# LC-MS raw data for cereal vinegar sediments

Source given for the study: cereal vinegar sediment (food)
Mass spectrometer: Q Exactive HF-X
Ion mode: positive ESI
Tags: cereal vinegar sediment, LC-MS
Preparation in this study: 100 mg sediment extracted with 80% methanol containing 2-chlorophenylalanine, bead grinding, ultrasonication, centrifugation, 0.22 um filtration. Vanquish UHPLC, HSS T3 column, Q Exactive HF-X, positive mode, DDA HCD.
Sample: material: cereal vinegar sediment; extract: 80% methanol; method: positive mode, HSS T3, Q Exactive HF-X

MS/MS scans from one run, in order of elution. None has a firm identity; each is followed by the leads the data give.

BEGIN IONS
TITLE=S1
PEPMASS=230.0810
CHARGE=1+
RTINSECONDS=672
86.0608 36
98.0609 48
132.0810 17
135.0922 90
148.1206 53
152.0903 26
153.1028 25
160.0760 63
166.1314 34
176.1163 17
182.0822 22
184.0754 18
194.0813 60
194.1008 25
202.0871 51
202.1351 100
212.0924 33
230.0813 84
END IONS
Best ion formula, uncertain: C13H12NO3+.

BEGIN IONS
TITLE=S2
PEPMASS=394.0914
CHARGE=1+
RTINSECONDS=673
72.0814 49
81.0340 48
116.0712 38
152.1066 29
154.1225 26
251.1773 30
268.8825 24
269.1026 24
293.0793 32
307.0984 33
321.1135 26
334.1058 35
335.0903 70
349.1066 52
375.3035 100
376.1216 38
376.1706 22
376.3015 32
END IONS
By mass alone: 116.0712 C5H10NO2+, 81.0340 C5H5O+, 72.0814 C4H10N+.

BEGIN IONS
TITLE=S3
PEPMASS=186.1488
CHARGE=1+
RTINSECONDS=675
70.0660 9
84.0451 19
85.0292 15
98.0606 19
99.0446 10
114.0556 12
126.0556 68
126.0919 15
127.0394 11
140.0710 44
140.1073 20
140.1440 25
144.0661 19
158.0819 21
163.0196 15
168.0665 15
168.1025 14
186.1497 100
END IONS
C10H20NO2+; most likely C10H19NO2 as [M+H]+. No structure assigned.

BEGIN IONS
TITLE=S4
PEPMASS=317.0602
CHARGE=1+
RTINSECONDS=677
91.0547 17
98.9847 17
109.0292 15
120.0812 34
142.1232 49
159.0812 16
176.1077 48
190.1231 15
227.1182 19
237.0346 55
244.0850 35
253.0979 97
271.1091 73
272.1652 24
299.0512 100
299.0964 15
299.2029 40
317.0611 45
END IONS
Precursor loses H2O to 299.0512. By mass alone: 120.0812 C8H10N+, 109.0292 C6H5O2+, 91.0547 C7H7+. Often a marker: 120.0812 (phenylalanine immonium), 91.0547 (benzyl or tropylium); isomers are possible.

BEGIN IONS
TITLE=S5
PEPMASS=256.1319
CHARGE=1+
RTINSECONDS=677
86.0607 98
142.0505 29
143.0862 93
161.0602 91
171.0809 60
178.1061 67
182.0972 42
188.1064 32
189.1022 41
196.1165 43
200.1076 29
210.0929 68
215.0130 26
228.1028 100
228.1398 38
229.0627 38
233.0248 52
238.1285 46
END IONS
Best ion formula, uncertain: C14H19NNaO2+. Another ion of the same compound would help confirm this.

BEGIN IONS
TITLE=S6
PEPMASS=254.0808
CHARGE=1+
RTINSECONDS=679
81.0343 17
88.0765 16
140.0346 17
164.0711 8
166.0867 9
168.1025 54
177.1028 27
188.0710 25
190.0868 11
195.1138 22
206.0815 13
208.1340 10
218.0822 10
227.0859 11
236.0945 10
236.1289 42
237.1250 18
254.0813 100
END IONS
By mass alone: 140.0346 C6H6NO3+, 88.0765 C4H10NO+, 81.0343 C5H5O+.

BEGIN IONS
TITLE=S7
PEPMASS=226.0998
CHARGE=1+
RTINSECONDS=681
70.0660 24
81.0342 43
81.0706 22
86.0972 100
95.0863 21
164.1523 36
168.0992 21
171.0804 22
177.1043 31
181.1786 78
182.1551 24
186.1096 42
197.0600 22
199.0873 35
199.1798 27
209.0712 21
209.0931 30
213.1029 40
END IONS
By mass alone: 95.0863 C7H11+, 86.0972 C5H12N+, 81.0706 C6H9+, 81.0342 C5H5O+, 70.0660 C4H8N+. Often a marker: 86.0972 (leucine or isoleucine immonium), 70.0660 (proline immonium); isomers are possible.

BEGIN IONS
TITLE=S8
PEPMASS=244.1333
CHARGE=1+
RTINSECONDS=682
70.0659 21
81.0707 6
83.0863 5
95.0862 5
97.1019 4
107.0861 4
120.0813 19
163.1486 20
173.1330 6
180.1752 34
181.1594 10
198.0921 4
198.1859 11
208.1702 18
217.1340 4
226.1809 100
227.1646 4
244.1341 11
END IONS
Best ion formula, uncertain: C15H18NO2+. Another ion of the same compound would help confirm this. Some main peaks are unassigned, so the spectrum may be mixed.
